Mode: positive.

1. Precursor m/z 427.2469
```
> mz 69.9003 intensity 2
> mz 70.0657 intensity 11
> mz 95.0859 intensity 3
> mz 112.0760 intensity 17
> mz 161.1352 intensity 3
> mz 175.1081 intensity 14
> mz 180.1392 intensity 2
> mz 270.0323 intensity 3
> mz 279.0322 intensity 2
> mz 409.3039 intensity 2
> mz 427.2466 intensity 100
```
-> Fragments with one fitting formula: 112.0760 C6H10NO+, 95.0859 C7H11+, 70.0657 C4H8N+. Commonly read as 70.0657 (proline immonium), though other structures fit. Observed at 8.2 min.

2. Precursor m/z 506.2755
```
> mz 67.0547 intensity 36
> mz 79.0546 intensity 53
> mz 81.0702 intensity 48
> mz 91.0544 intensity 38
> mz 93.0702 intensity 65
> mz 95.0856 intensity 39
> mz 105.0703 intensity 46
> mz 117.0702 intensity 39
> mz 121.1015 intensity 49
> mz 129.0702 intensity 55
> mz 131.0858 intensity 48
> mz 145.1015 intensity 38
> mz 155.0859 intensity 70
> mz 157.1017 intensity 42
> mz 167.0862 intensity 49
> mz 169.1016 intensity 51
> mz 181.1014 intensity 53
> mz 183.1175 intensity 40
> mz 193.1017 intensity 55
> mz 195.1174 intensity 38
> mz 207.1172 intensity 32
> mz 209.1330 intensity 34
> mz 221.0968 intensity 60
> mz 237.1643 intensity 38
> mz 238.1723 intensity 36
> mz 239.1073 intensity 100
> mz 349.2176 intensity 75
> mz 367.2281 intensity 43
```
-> [M+NH4]+ of C27H36O8; best candidate, uncertain: 7-o-malonyl macrolactin A, CC1CCCC=CC=CC(O)CC(O)CC=CC=CC(OC(=O)CC(=O)O)CC=CC=CC(=O)O1. (p = 0.60). Observed at 8.2 min.
Chance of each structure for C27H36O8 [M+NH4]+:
  7-o-malonyl macrolactin A, CC1CCCC=CC=CC(O)CC(O)CC=CC=CC(OC(=O)CC(=O)O)CC=CC=CC(=O)O1, p=60%
  not listed, p=40%
Fragment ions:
  367.2281 C24H31O3+
  349.2176 C24H29O2+
  239.1073 C16H15O2+
  238.1723 C18H22+•
  237.1643 C18H21+
  221.0968 C16H13O+
  209.1330 C16H17+
  207.1172 C16H15+
  195.1174 C15H15+
  193.1017 C15H13+
  183.1175 C14H15+
  181.1014 C14H13+
  169.1016 C13H13+
  167.0862 C13H11+
  157.1017 C12H13+
  155.0859 C12H11+
  145.1015 C11H13+
  131.0858 C10H11+
  129.0702 C10H9+
  121.1015 C9H13+
  117.0702 C9H9+
  105.0703 C8H9+
  95.0856 C7H11+
  93.0702 C7H9+
  91.0544 C7H7+
  81.0702 C6H9+
  79.0546 C6H7+
  67.0547 C5H7+

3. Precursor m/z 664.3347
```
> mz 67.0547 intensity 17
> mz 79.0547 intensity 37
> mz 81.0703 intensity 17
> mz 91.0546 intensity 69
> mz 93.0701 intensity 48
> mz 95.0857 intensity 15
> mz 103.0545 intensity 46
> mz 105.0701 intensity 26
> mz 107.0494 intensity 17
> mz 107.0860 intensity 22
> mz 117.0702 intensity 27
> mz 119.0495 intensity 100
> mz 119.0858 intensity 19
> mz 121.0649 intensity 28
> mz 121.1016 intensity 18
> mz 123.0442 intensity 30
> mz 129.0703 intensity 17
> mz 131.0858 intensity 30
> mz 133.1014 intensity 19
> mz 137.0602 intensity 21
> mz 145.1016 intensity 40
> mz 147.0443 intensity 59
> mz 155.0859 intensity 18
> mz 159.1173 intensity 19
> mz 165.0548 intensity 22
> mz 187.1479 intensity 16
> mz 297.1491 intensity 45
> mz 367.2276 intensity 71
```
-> Ion formula probably C34H50NO12+. (p = 0.78). Observed at 8.3 min.
Fragment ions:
  367.2276 C24H31O3+
  297.1491 C19H21O3+
  187.1479 C14H19+
  165.0548 C9H9O3+
  159.1173 C12H15+
  155.0859 C12H11+
  147.0443 C9H7O2+
  145.1016 C11H13+
  137.0602 C8H9O2+
  133.1014 C10H13+
  131.0858 C10H11+
  129.0703 C10H9+
  123.0442 C7H7O2+
  121.1016 C9H13+
  121.0649 C8H9O+
  119.0858 C9H11+
  119.0495 C8H7O+
  117.0702 C9H9+
  107.0860 C8H11+
  107.0494 C7H7O+
  105.0701 C8H9+
  103.0545 C8H7+
  95.0857 C7H11+
  93.0701 C7H9+
  91.0546 C7H7+
  81.0703 C6H9+
  79.0547 C6H7+
  67.0547 C5H7+

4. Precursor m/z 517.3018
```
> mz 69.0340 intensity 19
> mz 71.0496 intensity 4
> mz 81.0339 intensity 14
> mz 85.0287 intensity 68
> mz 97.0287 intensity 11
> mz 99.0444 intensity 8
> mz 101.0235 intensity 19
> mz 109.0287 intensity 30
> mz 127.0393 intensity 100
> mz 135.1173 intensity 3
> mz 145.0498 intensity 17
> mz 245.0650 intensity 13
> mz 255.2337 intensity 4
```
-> Ion formula probably C26H45O10+. (p = 0.73). Observed at 8.3 min.
Fragment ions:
  255.2337 C16H31O2+
  145.0498 C6H9O4+
  127.0393 C6H7O3+
  109.0287 C6H5O2+
  101.0235 C4H5O3+
  99.0444 C5H7O2+
  97.0287 C5H5O2+
  85.0287 C4H5O2+
  81.0339 C5H5O+
  69.0340 C4H5O+

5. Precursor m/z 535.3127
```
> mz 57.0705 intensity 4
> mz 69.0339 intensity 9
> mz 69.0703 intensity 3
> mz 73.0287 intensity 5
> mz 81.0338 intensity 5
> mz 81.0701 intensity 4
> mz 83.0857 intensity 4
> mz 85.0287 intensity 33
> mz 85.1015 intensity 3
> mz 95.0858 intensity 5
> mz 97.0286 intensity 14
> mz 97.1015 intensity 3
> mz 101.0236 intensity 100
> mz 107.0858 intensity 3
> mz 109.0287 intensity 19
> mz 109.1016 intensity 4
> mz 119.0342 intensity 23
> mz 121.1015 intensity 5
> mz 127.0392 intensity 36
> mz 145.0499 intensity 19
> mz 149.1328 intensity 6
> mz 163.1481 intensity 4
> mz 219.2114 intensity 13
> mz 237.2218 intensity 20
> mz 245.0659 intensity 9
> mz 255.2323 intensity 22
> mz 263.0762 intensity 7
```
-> Ion formula probably C26H47O11+. (p = 0.80). Observed at 8.3 min.
Fragment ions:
  263.0762 C10H15O8+
  255.2323 C16H31O2+
  245.0659 C10H13O7+
  237.2218 C16H29O+
  219.2114 C16H27+
  149.1328 C11H17+
  145.0499 C6H9O4+
  127.0392 C6H7O3+
  121.1015 C9H13+
  119.0342 C4H7O4+
  109.0287 C6H5O2+
  101.0236 C4H5O3+
  97.0286 C5H5O2+
  95.0858 C7H11+
  85.0287 C4H5O2+
  83.0857 C6H11+
  81.0701 C6H9+
  81.0338 C5H5O+
  73.0287 C3H5O2+
  69.0339 C4H5O+

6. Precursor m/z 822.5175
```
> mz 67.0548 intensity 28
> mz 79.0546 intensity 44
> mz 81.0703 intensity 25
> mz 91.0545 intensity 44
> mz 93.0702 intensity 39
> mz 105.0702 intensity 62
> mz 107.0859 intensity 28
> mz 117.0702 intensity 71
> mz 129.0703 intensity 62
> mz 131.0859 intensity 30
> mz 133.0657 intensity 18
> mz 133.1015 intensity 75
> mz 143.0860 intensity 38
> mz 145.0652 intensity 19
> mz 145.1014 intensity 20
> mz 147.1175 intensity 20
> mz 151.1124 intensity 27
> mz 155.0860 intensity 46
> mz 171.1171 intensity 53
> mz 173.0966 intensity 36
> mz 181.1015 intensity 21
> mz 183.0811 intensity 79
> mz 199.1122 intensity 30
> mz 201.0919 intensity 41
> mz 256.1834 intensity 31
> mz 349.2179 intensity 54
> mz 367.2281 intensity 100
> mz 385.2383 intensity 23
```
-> Tentatively Macrolactin A, CC1CCCC=CC=CC(O)CC(O)CC=CC=CC(O)CC=CC=CC(=O)O1 or a related isomer (C24H34O5, [2M+NH4]+). Another ion of the same compound would help confirm this. (p = 0.51). Observed at 8.5 min.
Fragment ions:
  385.2383 C24H33O4+
  367.2281 C24H31O3+
  349.2179 C24H29O2+
  256.1834 C18H24O+•
  201.0919 C13H13O2+
  199.1122 C14H15O+
  183.0811 C13H11O+
  181.1015 C14H13+
  173.0966 C12H13O+
  171.1171 C13H15+
  155.0860 C12H11+
  151.1124 C10H15O+
  147.1175 C11H15+
  145.1014 C11H13+
  145.0652 C10H9O+
  143.0860 C11H11+
  133.1015 C10H13+
  133.0657 C9H9O+
  131.0859 C10H11+
  129.0703 C10H9+
  117.0702 C9H9+
  107.0859 C8H11+
  105.0702 C8H9+
  93.0702 C7H9+
  91.0545 C7H7+
  81.0703 C6H9+
  79.0546 C6H7+
  67.0548 C5H7+

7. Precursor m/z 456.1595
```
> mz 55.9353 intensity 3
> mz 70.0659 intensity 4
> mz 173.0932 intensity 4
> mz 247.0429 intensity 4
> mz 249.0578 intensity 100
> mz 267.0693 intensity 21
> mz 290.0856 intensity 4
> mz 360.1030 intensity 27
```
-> Formula candidates: C23H26N3O5S+ (78% of fragment height). The first would be C23H25N3O5S as [M+H]+. Under C23H26N3O5S+: main product ions: 360.1030 C17H18N3O4S+, 267.0693 C13H15O4S+, 173.0932 C7H13N2O3+, 70.0659 C4H8N+. Observed at 8.5 min.

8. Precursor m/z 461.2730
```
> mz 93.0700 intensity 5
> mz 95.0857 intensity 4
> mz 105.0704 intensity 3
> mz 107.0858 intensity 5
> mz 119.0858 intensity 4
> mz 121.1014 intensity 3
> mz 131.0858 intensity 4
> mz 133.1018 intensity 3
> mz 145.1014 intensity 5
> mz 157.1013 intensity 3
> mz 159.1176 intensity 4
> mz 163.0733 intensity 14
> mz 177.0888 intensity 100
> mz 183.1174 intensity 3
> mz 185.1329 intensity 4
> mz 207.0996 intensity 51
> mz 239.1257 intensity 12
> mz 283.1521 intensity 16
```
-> Fragments with one fitting formula: 107.0858 C8H11+, 93.0700 C7H9+. Observed at 8.6 min.

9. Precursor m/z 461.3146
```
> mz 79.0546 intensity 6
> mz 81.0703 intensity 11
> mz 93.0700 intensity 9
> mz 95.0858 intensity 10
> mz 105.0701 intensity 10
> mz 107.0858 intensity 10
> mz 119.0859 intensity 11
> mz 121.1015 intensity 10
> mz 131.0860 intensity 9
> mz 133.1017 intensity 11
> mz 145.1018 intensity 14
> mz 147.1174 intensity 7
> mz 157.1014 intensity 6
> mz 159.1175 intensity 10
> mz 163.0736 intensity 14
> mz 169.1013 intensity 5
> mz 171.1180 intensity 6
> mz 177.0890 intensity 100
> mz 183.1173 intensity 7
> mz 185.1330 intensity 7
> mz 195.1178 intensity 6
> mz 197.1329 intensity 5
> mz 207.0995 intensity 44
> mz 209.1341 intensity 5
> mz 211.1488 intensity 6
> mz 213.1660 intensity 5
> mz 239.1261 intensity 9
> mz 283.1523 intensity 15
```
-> Fragments with one fitting formula: 169.1013 C13H13+, 159.1175 C12H15+, 157.1014 C12H13+, 147.1174 C11H15+, 145.1018 C11H13+, 133.1017 C10H13+, 131.0860 C10H11+, 121.1015 C9H13+, 119.0859 C9H11+, 107.0858 C8H11+, 105.0701 C8H9+, 95.0858 C7H11+, 93.0700 C7H9+, 81.0703 C6H9+, 79.0546 C6H7+. Observed at 8.6 min.

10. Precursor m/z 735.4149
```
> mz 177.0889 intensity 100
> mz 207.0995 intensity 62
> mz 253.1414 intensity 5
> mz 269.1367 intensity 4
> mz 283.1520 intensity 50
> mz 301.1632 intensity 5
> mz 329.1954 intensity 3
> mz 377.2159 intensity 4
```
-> Formula candidates: C34H64NaO15+ (97% of fragment height). Observed at 8.7 min.

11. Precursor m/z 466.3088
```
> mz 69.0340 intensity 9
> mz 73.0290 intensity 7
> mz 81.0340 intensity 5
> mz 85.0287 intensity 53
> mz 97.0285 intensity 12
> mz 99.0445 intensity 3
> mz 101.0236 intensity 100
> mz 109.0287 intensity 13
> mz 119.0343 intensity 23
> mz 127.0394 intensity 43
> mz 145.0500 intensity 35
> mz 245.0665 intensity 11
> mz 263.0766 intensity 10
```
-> Fragments with one fitting formula: 145.0500 C6H9O4+, 127.0394 C6H7O3+, 119.0343 C4H7O4+, 109.0287 C6H5O2+, 101.0236 C4H5O3+, 97.0285 C5H5O2+, 85.0287 C4H5O2+, 73.0290 C3H5O2+, 69.0340 C4H5O+. Observed at 8.8 min.

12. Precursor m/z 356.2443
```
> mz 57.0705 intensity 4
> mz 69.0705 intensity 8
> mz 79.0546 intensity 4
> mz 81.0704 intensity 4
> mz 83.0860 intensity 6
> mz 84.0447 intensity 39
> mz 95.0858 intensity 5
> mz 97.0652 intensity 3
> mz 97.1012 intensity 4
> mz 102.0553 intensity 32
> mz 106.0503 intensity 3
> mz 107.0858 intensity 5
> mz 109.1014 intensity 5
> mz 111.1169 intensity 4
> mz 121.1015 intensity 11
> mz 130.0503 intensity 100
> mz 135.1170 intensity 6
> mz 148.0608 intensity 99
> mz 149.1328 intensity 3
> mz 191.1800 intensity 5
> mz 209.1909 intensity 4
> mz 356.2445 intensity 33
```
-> Tentatively the lipid FA 14:1 amide of glutamic acid (C19H33NO5, [M+H]+). (p = 0.68). Observed at 8.8 min.
Fragment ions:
  356.2445 precursor
  191.1800 C14H23+
  148.0608 C5H10NO4+
  135.1170 C10H15+
  130.0503 C5H8NO3+
  121.1015 C9H13+
  109.1014 C8H13+
  107.0858 C8H11+
  102.0553 C4H8NO2+
  97.1012 C7H13+
  95.0858 C7H11+
  84.0447 C4H6NO+
  83.0860 C6H11+
  81.0704 C6H9+
  69.0705 C5H9+

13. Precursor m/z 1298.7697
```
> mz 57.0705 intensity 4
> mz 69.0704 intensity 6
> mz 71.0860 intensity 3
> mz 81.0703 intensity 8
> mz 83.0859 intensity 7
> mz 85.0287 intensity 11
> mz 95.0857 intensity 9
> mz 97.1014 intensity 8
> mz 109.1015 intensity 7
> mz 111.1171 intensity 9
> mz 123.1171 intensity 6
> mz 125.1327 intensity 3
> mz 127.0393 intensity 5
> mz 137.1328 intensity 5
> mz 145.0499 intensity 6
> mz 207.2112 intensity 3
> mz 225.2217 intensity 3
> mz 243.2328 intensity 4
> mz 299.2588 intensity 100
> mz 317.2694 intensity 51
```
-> Ion formula probably C60H116NO28+. Observed at 8.9 min.
Fragment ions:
  317.2694 C18H37O4+
  299.2588 C18H35O3+
  145.0499 C6H9O4+
  137.1328 C10H17+
  127.0393 C6H7O3+
  123.1171 C9H15+
  111.1171 C8H15+
  109.1015 C8H13+
  97.1014 C7H13+
  95.0857 C7H11+
  85.0287 C4H5O2+
  83.0859 C6H11+
  81.0703 C6H9+
  69.0704 C5H9+
  57.0705 C4H9+

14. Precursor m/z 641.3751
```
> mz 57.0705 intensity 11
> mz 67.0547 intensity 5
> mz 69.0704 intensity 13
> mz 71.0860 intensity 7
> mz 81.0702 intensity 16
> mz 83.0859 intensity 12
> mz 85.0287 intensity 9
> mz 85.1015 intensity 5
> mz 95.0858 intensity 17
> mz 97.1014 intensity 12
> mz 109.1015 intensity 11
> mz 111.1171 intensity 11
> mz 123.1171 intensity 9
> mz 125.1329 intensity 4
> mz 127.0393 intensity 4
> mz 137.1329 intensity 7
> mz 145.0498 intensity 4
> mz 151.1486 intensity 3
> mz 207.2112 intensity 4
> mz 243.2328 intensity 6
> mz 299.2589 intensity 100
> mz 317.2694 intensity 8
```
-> Ion formula probably C30H57O14+. Observed at 9.0 min.
Fragment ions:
  317.2694 C18H37O4+
  299.2589 C18H35O3+
  243.2328 C15H31O2+
  137.1329 C10H17+
  125.1329 C9H17+
  123.1171 C9H15+
  111.1171 C8H15+
  109.1015 C8H13+
  97.1014 C7H13+
  95.0858 C7H11+
  85.1015 C6H13+
  85.0287 C4H5O2+
  83.0859 C6H11+
  81.0702 C6H9+
  71.0860 C5H11+
  69.0704 C5H9+
  67.0547 C5H7+
  57.0705 C4H9+

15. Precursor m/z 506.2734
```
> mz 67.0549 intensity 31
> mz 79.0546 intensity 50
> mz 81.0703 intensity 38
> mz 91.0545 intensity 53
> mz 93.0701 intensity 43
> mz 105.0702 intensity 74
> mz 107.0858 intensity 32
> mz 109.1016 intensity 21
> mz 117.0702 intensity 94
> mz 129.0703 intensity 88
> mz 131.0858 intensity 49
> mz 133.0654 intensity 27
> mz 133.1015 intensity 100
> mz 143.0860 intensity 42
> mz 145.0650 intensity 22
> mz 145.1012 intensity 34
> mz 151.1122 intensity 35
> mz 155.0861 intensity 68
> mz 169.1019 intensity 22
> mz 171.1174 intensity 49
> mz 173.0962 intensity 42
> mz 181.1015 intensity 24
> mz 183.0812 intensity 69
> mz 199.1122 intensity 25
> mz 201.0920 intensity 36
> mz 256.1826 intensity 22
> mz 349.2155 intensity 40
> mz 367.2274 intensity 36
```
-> C27H40NO8+; most likely C27H36O8 as [M+NH4]+. No structure assigned. (p = 0.85). Observed at 9.0 min.
Chance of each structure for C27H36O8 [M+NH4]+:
  7-o-malonyl macrolactin A, CC1CCCC=CC=CC(O)CC(O)CC=CC=CC(OC(=O)CC(=O)O)CC=CC=CC(=O)O1, p=21%
  not listed, p=79%
Fragment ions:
  367.2274 C24H31O3+
  256.1826 C18H24O+•
  201.0920 C13H13O2+
  199.1122 C14H15O+
  183.0812 C13H11O+
  181.1015 C14H13+
  173.0962 C12H13O+
  171.1174 C13H15+
  169.1019 C13H13+
  155.0861 C12H11+
  151.1122 C10H15O+
  145.1012 C11H13+
  145.0650 C10H9O+
  143.0860 C11H11+
  133.1015 C10H13+
  133.0654 C9H9O+
  131.0858 C10H11+
  129.0703 C10H9+
  117.0702 C9H9+
  109.1016 C8H13+
  107.0858 C8H11+
  105.0702 C8H9+
  93.0701 C7H9+
  91.0545 C7H7+
  81.0703 C6H9+
  79.0546 C6H7+
  67.0549 C5H7+

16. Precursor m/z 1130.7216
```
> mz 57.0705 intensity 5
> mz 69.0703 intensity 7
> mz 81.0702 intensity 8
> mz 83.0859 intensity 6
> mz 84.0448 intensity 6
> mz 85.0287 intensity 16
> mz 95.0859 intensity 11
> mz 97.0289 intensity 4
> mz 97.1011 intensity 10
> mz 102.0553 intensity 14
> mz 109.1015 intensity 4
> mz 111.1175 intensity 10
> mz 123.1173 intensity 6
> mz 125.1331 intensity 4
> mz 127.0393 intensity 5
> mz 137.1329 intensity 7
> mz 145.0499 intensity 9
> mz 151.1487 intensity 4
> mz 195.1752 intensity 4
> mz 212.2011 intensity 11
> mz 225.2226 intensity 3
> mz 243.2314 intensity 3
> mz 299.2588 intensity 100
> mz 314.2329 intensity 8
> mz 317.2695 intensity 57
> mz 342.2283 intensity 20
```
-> Fragments with one fitting formula: 137.1329 C10H17+, 127.0393 C6H7O3+, 123.1173 C9H15+, 111.1175 C8H15+, 102.0553 C4H8NO2+, 97.1011 C7H13+, 95.0859 C7H11+, 85.0287 C4H5O2+, 84.0448 C4H6NO+, 83.0859 C6H11+, 81.0702 C6H9+, 69.0703 C5H9+, 57.0705 C4H9+. Observed at 9.2 min.

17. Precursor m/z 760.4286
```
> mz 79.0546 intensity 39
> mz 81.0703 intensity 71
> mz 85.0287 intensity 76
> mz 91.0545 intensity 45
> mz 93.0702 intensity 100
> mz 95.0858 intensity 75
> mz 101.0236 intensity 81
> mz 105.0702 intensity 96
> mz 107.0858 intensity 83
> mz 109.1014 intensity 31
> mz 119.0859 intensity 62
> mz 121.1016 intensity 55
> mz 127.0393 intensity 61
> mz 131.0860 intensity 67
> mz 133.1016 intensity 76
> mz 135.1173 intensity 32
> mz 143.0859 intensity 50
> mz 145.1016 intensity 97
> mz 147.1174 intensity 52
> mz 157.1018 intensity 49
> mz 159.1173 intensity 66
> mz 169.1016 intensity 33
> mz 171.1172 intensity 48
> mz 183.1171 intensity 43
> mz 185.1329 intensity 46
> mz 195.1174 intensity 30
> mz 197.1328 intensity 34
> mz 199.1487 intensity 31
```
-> Fragments with one fitting formula: 171.1172 C13H15+, 169.1016 C13H13+, 159.1173 C12H15+, 157.1018 C12H13+, 147.1174 C11H15+, 145.1016 C11H13+, 143.0859 C11H11+, 135.1173 C10H15+, 133.1016 C10H13+, 131.0860 C10H11+, 127.0393 C6H7O3+, 121.1016 C9H13+, 119.0859 C9H11+, 109.1014 C8H13+, 107.0858 C8H11+, 105.0702 C8H9+, 101.0236 C4H5O3+, 95.0858 C7H11+, 93.0702 C7H9+, 91.0545 C7H7+, 85.0287 C4H5O2+, 81.0703 C6H9+, 79.0546 C6H7+. Commonly read as 91.0545 (benzyl or tropylium), though other structures fit. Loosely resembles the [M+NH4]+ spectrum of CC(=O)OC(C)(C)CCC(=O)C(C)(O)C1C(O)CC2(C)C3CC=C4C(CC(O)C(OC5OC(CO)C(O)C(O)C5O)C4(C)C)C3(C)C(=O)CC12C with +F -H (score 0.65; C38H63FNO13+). Observed at 9.2 min.

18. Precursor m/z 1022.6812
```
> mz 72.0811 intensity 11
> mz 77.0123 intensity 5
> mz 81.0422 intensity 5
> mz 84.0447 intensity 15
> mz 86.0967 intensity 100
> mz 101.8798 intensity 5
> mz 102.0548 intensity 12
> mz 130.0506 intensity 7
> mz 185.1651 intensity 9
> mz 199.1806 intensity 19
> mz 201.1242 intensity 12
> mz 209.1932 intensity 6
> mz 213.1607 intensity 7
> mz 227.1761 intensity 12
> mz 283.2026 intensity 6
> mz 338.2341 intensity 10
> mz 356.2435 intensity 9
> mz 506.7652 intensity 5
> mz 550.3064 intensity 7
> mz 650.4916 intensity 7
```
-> C52H92N7O13+; most likely C52H91N7O13 as [M+H]+. No structure assigned. (p = 0.96). Observed at 9.2 min.
Chance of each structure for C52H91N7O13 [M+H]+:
  Surfactin B, CC(C)CCCCCCCCC1CC(=O)NC(CCC(=O)O)C(=O)NC(CC(C)C)C(=O)NC(CC(C)C)C(=O)NC(C(C)C)C(=O)NC(CC(=O)O)C(=O)NC(CC(C)C)C(=O)NC(CC(C)C)C(=O)O1, p=30%
  CCC(C)CCCCCCCC1CC(=O)NC(CCC(=O)O)C(=O)NC(CC(C)C)C(=O)NC(CC(C)C)C(=O)NC(C(C)C)C(=O)NC(CC(=O)O)C(=O)NC(CC(C)C)C(=O)NC(CC(C)C)C(=O)O1, p=13%
  CCC(C)C1NC(=O)C(CC(C)C)NC(=O)C(CC(=O)O)NC(=O)C(C(C)C)NC(=O)C(CC(C)C)NC(=O)C(CC(C)C)NC(=O)C(CCC(=O)O)NC(=O)CC(CCCCCCCCC(C)C)OC1=O, p=12%
  Surfactin, CCCCCCCCCCCC1CC(=O)NC(CCC(=O)O)C(=O)NC(CC(C)C)C(=O)NC(CC(C)C)C(=O)NC(C(C)C)C(=O)NC(CC(=O)O)C(=O)NC(CC(C)C)C(=O)NC(CC(C)C)C(=O)O1, p=10%
  not listed, p=35%
Fragment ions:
  650.4916 C40H64N3O4+
  356.2435 C19H34NO5+
  283.2026 C15H27N2O3+
  227.1761 C12H23N2O2+
  213.1607 C11H21N2O2+
  201.1242 C9H17N2O3+
  199.1806 C11H23N2O+
  185.1651 C10H21N2O+
  130.0506 C5H8NO3+
  102.0548 C4H8NO2+
  86.0967 C5H12N+
  84.0447 C4H6NO+
  72.0811 C4H10N+

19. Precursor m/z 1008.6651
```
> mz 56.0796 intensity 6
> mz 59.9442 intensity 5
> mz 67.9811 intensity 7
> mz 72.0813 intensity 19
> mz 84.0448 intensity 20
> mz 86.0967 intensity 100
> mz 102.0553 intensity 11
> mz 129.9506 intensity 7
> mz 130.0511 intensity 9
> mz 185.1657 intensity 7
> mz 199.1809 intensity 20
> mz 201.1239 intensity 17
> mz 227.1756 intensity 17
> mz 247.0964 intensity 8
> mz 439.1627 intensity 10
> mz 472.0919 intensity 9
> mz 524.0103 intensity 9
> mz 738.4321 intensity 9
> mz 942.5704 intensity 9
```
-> Tentatively CC(C)CCCCCCCCC1CC(=O)NC(CCC(=O)O)C(=O)NC(CC(C)C)C(=O)NC(CC(C)C)C(=O)NC(C(C)C)C(=O)NC(CC(=O)O)C(=O)NC(CC(C)C)C(=O)NC(C(C)C)C(=O)O1 or a related isomer (C51H89N7O13, [M+H]+). Class: Peptidomimetics. (p = 0.52). Observed at 9.2 min.
Chance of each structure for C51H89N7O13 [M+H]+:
  Surfactin A, CC(C)CCCCCCCC1CC(=O)NC(CCC(=O)O)C(=O)NC(CC(C)C)C(=O)NC(CC(C)C)C(=O)NC(C(C)C)C(=O)NC(CC(=O)O)C(=O)NC(CC(C)C)C(=O)NC(CC(C)C)C(=O)O1, p=23%
  Gageostatin C, CCC(C)CC(C)CCCC=CC(=O)NC(CCC(=O)O)C(=O)NC(CC(C)C)C(=O)NC(CC(C)C)C(=O)NC(C(=O)NC(CC(=O)O)C(=O)NC(CC(C)C)C(=O)NC(CC(C)C)C(=O)O)C(C)C, p=12%
  CC(C)CCCCCCCCC1CC(=O)NC(CCC(=O)O)C(=O)NC(CC(C)C)C(=O)NC(CC(C)C)C(=O)NC(C(C)C)C(=O)NC(CC(=O)O)C(=O)NC(CC(C)C)C(=O)NC(C(C)C)C(=O)O1, p=7%
  CCC(C)C1NC(=O)C(CC(C)C)NC(=O)C(CC(=O)O)NC(=O)C(C(C)C)NC(=O)C(CC(C)C)NC(=O)C(CC(C)C)NC(=O)C(CCC(=O)O)NC(=O)CC(CCCCCCCC(C)C)OC1=O, p=7%
  CCC(C)CCCCCCC1CC(=O)NC(CCC(=O)O)C(=O)NC(CC(C)C)C(=O)NC(CC(C)C)C(=O)NC(C(C)C)C(=O)NC(CC(=O)O)C(=O)NC(CC(C)C)C(=O)NC(CC(C)C)C(=O)O1, p=5%
  not listed, p=46%
Fragment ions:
  738.4321 C36H60N5O11+
  247.0964 C14H15O4+
  227.1756 C12H23N2O2+
  201.1239 C9H17N2O3+
  199.1809 C11H23N2O+
  185.1657 C10H21N2O+
  130.0511 C5H8NO3+
  102.0553 C4H8NO2+
  86.0967 C5H12N+
  84.0448 C4H6NO+
  72.0813 C4H10N+

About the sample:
Source given for the study: AH 48
Instrument: Q Exactive
Study: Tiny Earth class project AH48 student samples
